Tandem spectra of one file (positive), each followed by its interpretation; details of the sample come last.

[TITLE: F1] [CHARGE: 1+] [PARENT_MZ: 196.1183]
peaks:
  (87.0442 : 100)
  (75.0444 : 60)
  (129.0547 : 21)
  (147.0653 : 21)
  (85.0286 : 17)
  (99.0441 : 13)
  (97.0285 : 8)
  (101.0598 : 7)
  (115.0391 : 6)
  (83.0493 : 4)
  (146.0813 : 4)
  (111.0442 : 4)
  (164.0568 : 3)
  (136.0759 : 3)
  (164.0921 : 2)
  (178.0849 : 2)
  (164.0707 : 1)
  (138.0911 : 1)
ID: Low-mass fragments fit 75.0444 C3H7O2+. Retention 57 s.

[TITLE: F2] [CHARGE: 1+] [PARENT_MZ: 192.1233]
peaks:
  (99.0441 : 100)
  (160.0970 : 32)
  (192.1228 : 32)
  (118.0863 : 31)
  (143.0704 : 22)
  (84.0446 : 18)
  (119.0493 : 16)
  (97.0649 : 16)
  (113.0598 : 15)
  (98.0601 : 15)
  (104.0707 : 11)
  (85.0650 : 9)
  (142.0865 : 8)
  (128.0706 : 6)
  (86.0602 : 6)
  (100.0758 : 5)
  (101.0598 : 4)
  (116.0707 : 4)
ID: Low-mass fragments fit 160.0970 C7H14NO3+, 118.0863 C5H12NO2+, 104.0707 C4H10NO2+, 86.0602 C4H8NO+, 85.0650 C5H9O+. Retention 58 s.

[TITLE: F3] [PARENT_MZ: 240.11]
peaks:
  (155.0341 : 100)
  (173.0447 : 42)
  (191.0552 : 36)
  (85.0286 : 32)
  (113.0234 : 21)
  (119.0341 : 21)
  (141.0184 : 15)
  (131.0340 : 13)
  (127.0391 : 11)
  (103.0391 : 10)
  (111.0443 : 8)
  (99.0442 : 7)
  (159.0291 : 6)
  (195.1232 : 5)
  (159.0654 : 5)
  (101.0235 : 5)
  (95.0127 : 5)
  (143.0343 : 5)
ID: Low-mass fragments fit 103.0391 C4H7O3+. Retention 60 s.

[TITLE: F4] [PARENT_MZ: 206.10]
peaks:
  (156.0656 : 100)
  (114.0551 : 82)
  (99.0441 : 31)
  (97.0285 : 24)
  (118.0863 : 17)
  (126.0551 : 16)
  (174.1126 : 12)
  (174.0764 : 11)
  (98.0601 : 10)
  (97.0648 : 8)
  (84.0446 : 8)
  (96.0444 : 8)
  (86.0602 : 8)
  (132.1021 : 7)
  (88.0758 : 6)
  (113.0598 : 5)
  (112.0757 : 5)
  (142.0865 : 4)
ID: No annotation. Retention 63 s.

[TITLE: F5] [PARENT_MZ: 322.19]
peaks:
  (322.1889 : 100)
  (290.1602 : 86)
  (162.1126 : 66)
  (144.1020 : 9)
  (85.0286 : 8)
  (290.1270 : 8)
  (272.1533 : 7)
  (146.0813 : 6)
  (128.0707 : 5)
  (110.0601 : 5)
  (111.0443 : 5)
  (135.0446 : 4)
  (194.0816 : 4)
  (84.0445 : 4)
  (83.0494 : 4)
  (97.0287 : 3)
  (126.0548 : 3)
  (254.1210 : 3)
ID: Low-mass fragments fit 162.1126 C7H16NO3+, 146.0813 C6H12NO3+, 144.1020 C7H14NO2+, 128.0707 C6H10NO2+, 111.0443 C6H7O2+, 110.0601 C6H8NO+, 85.0286 C4H5O2+. Retention 66 s.

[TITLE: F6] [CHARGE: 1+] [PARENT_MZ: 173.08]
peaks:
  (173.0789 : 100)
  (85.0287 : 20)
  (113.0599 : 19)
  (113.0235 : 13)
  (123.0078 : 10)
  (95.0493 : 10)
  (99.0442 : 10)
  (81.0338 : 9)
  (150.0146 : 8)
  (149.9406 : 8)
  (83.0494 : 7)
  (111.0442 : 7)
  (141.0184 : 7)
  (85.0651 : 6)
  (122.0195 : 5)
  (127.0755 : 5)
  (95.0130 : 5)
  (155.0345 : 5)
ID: Low-mass fragments fit 113.0599 C6H9O2+, 113.0235 C5H5O3+, 111.0442 C6H7O2+, 99.0442 C5H7O2+, 95.0493 C6H7O+, 85.0287 C4H5O2+, 83.0494 C5H7O+, 81.0338 C5H5O+. Retention 66 s.

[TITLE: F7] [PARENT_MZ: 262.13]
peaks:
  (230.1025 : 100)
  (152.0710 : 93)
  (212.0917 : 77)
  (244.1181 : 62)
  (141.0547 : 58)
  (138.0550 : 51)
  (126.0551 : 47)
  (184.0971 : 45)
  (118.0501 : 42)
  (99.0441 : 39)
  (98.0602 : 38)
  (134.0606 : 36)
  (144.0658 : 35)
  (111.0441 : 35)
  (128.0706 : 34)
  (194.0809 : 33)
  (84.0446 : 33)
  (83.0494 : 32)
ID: Low-mass fragments fit 144.0658 C6H10NO3+, 141.0547 C7H9O3+, 126.0551 C6H8NO2+, 118.0501 C4H8NO3+, 111.0441 C6H7O2+, 99.0441 C5H7O2+, 98.0602 C5H8NO+, 84.0446 C4H6NO+. Retention 69 s.

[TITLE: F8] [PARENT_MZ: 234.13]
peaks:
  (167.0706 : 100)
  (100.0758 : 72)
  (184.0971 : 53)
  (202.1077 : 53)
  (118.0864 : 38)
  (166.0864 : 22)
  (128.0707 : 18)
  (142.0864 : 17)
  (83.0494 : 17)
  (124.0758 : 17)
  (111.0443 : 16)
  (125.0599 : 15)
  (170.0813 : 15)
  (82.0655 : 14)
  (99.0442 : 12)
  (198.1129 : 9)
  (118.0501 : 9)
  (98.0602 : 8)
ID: Low-mass fragments fit 82.0655 C5H8N+. Retention 69 s.

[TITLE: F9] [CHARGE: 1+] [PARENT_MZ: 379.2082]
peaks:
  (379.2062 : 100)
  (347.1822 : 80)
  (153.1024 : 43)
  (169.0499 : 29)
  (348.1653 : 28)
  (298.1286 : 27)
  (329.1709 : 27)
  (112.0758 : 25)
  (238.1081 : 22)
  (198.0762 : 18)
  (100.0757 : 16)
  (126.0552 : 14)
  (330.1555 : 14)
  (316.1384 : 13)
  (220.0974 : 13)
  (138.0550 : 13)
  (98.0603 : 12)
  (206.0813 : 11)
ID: Low-mass fragments fit 153.1024 C8H13N2O+, 138.0550 C7H8NO2+, 126.0552 C6H8NO2+, 112.0758 C6H10NO+, 100.0757 C5H10NO+, 98.0603 C5H8NO+. Retention 70 s.

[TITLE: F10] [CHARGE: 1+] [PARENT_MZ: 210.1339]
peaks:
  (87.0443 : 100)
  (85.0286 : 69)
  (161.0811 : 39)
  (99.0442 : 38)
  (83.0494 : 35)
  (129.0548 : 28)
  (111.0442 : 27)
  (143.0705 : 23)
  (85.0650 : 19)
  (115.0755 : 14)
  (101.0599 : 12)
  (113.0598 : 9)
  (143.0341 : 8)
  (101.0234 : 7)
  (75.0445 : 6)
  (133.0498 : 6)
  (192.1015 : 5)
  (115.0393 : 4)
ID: Low-mass fragments fit 75.0445 C3H7O2+. Retention 74 s.

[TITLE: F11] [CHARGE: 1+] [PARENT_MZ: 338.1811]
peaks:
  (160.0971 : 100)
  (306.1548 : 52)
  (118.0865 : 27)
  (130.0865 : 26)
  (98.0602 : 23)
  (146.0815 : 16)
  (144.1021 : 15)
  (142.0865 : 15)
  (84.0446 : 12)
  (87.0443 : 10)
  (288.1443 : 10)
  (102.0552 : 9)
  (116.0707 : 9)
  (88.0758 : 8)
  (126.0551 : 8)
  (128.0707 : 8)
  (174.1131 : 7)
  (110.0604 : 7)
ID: Low-mass fragments fit 160.0971 C7H14NO3+, 146.0815 C6H12NO3+, 144.1021 C7H14NO2+, 142.0865 C7H12NO2+, 130.0865 C6H12NO2+, 118.0865 C5H12NO2+, 98.0602 C5H8NO+, 84.0446 C4H6NO+. Retention 75 s.

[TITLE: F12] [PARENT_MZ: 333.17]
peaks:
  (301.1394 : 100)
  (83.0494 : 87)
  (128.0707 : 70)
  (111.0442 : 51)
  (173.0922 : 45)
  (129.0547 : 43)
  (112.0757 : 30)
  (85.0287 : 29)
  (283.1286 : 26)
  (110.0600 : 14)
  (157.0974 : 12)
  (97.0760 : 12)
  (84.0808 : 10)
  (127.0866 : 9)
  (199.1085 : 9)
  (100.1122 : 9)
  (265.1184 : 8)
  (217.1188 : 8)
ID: Low-mass fragments fit 173.0922 C7H13N2O3+, 157.0974 C7H13N2O2+, 129.0547 C6H9O3+, 128.0707 C6H10NO2+, 112.0757 C6H10NO+, 111.0442 C6H7O2+, 85.0287 C4H5O2+, 83.0494 C5H7O+. Retention 77 s.

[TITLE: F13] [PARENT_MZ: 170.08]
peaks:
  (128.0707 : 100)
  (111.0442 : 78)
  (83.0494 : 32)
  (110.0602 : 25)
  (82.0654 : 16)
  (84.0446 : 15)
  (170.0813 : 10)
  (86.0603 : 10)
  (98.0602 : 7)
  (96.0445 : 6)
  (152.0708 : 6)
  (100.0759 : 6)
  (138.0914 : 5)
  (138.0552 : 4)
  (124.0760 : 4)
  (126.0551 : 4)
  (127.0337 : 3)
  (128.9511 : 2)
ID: Low-mass fragments fit 128.0707 C6H10NO2+, 111.0442 C6H7O2+, 110.0602 C6H8NO+, 98.0602 C5H8NO+, 86.0603 C4H8NO+, 84.0446 C4H6NO+, 83.0494 C5H7O+, 82.0654 C5H8N+. Retention 84 s.

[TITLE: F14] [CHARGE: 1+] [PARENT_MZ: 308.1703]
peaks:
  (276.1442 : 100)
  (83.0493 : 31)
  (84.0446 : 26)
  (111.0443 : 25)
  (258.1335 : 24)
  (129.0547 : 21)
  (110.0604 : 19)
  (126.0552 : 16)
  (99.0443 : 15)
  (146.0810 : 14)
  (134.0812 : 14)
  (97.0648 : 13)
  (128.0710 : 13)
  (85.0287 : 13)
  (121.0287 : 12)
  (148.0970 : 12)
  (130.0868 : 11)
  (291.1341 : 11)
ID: Low-mass fragments fit 146.0810 C6H12NO3+, 134.0812 C5H12NO3+, 129.0547 C6H9O3+, 128.0710 C6H10NO2+, 99.0443 C5H7O2+, 97.0648 C6H9O+, 84.0446 C4H6NO+, 83.0493 C5H7O+. Retention 84 s.

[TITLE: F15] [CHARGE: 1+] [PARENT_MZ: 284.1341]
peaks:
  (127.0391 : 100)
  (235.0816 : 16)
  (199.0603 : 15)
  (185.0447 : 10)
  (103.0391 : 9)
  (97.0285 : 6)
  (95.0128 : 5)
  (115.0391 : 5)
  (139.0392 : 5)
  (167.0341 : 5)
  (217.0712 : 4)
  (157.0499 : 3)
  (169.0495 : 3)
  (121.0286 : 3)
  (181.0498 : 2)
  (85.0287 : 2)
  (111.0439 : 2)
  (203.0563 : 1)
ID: Low-mass fragments fit 103.0391 C4H7O3+. Retention 85 s.

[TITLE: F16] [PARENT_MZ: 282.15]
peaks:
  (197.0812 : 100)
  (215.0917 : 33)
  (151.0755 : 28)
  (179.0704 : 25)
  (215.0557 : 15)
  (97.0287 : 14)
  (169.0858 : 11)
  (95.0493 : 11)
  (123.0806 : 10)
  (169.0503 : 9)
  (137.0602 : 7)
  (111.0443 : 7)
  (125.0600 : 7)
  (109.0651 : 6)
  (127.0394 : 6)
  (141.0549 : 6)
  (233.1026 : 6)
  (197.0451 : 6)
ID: Low-mass fragments fit 137.0602 C8H9O2+, 125.0600 C7H9O2+, 123.0806 C8H11O+, 111.0443 C6H7O2+, 109.0651 C7H9O+, 97.0287 C5H5O2+, 95.0493 C6H7O+. Retention 85 s.

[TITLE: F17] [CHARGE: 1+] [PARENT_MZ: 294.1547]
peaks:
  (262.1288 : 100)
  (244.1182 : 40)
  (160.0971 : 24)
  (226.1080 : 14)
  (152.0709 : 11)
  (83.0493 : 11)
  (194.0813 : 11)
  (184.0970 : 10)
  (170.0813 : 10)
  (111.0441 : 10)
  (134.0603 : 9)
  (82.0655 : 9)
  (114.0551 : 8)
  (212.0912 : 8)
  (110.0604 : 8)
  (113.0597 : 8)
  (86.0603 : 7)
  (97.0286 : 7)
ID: Low-mass fragments fit 160.0971 C7H14NO3+, 114.0551 C5H8NO2+, 113.0597 C6H9O2+, 86.0603 C4H8NO+, 83.0493 C5H7O+, 82.0655 C5H8N+. Retention 86 s.

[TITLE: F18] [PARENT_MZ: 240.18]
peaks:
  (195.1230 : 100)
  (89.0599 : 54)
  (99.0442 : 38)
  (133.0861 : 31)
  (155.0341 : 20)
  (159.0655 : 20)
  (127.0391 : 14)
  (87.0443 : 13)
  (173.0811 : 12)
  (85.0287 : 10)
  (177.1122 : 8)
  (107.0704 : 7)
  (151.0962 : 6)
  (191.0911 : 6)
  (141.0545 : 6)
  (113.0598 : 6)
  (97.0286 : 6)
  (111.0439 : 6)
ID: Low-mass fragments fit 107.0704 C4H11O3+. Retention 89 s.

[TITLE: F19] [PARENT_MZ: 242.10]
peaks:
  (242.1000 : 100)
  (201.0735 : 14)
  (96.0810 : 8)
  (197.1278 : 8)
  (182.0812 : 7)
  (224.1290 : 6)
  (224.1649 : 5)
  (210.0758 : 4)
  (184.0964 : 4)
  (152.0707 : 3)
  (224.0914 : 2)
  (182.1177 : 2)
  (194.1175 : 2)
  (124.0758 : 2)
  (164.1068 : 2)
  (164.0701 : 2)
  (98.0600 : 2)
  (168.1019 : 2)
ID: Low-mass fragments fit 98.0600 C5H8NO+, 96.0810 C6H10N+. Retention 100 s.

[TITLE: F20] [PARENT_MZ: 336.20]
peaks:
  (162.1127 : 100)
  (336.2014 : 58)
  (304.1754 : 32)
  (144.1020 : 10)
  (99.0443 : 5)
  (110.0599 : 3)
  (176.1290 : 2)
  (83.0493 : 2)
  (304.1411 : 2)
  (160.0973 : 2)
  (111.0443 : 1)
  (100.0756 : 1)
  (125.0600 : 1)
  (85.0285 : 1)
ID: Low-mass fragments fit 162.1127 C7H16NO3+, 144.1020 C7H14NO2+. Retention 102 s.

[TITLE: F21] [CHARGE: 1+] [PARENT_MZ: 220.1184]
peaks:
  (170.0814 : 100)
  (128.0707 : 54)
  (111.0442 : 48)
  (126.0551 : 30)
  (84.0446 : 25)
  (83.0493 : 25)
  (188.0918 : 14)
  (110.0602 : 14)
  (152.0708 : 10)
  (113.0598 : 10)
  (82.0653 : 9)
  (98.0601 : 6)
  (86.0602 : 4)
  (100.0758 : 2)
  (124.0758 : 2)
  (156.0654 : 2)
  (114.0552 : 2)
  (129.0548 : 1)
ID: Low-mass fragments fit 128.0707 C6H10NO2+, 113.0598 C6H9O2+, 98.0601 C5H8NO+, 84.0446 C4H6NO+, 83.0493 C5H7O+, 82.0653 C5H8N+. Retention 107 s.

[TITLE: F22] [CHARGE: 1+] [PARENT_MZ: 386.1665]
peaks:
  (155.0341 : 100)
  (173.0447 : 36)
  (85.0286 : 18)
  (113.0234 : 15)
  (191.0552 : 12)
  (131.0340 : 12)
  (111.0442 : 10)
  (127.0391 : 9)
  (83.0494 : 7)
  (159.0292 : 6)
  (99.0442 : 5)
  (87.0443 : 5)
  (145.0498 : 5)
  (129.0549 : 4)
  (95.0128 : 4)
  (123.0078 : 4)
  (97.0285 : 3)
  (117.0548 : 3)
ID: Low-mass fragments fit 127.0391 C6H7O3+, 113.0234 C5H5O3+, 111.0442 C6H7O2+, 99.0442 C5H7O2+, 87.0443 C4H7O2+, 85.0286 C4H5O2+, 83.0494 C5H7O+. Retention 107 s.

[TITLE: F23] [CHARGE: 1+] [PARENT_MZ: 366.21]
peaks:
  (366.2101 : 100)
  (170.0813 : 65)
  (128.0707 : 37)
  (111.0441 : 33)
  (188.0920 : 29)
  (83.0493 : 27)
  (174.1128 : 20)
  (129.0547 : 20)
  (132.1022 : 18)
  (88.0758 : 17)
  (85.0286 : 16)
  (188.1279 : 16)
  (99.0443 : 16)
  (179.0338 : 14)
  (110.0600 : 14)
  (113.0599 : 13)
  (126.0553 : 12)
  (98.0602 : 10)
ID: Low-mass fragments fit 174.1128 C8H16NO3+, 170.0813 C8H12NO3+, 132.1022 C6H14NO2+, 129.0547 C6H9O3+, 128.0707 C6H10NO2+, 111.0441 C6H7O2+, 88.0758 C4H10NO+, 83.0493 C5H7O+. Retention 109 s.

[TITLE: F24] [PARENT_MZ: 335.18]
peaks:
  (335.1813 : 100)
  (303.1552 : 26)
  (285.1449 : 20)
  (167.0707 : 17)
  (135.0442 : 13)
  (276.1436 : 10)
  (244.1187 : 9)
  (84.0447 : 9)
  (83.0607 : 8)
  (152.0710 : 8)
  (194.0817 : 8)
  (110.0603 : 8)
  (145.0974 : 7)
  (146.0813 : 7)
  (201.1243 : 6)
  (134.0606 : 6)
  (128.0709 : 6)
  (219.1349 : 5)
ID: Low-mass fragments fit 152.0710 C8H10NO2+, 146.0813 C6H12NO3+, 145.0974 C6H13N2O2+, 128.0709 C6H10NO2+, 110.0603 C6H8NO+, 84.0447 C4H6NO+, 83.0607 C4H7N2+. Retention 109 s.

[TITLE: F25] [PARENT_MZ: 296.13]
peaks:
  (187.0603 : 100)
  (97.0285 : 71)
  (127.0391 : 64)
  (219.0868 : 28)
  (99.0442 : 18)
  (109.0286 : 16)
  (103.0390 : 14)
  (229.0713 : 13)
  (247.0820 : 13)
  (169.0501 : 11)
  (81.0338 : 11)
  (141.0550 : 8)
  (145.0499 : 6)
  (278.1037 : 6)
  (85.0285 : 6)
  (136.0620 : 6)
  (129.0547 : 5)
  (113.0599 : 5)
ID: Low-mass fragments fit 141.0550 C7H9O3+, 127.0391 C6H7O3+, 109.0286 C6H5O2+, 103.0390 C4H7O3+, 99.0442 C5H7O2+, 97.0285 C5H5O2+, 85.0285 C4H5O2+, 81.0338 C5H5O+. Retention 111 s.

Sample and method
Source given for the study: Coral reef
Study design: Exudates released by coral reef primary producers (two corals and three algal types) from Mo'orea were profiled by untargeted LC-MS/MS in incubation experiments. The design compares producer incubations with control seawater aquaria, in day and night incubations.
Sample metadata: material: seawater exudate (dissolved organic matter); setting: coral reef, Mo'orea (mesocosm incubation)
Title: IIN - Coral Reef Metabolites Moorea
Accession: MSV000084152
